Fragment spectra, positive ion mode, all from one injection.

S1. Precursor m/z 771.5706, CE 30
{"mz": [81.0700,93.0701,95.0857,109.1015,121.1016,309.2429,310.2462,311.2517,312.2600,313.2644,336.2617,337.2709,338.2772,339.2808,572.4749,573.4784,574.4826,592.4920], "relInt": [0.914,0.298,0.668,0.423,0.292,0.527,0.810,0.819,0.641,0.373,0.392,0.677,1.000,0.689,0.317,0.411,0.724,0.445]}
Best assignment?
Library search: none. Formula: undetermined. By mass alone: 121.1016 C9H13+, 109.1015 C8H13+, 95.0857 C7H11+, 93.0701 C7H9+, 81.0700 C6H9+. Retention time: 4.6 min.

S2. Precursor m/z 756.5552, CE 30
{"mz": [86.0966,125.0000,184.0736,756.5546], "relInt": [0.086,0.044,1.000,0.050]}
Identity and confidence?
C42H79NO8P+; most likely C42H78NO8P as [M+H]+. No structure assigned. Class: Glycerophospholipids. Confidence 0.93. Retention time: 4.6 min.
Fragment ions: 756.5546 precursor | 184.0736 C5H15NO4P+ | 125.0000 C2H6O4P+ | 86.0966 C5H12N+

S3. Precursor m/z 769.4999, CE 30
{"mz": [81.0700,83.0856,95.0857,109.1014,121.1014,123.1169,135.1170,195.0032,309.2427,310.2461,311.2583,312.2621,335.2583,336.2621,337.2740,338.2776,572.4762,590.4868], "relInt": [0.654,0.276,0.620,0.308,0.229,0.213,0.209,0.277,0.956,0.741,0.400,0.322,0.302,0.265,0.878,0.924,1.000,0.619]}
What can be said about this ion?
The ion is C40H75NaO10P+. Class: Glycerophospholipids. This ion alone may not settle the call. Confidence 0.94. The spectrum may be mixed. Retention time: 4.5 min.
Fragment ions: 337.2740 C21H37O3+ | 335.2583 C21H35O3+ | 311.2583 C19H35O3+ | 309.2427 C19H33O3+ | 195.0032 C3H9NaO6P+ | 135.1170 C10H15+ | 123.1169 C9H15+ | 121.1014 C9H13+ | 109.1014 C8H13+ | 95.0857 C7H11+ | 83.0856 C6H11+ | 81.0700 C6H9+

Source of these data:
Organism: Arabidopsis thaliana
Acquired on: Thermo Q Exactive HF hybrid Orbitrap
Material: plant tissue
Method: lipidomics, CSH C18, positive mode
Study: Arabidopsis Nit1 knockout metabolomics
Repository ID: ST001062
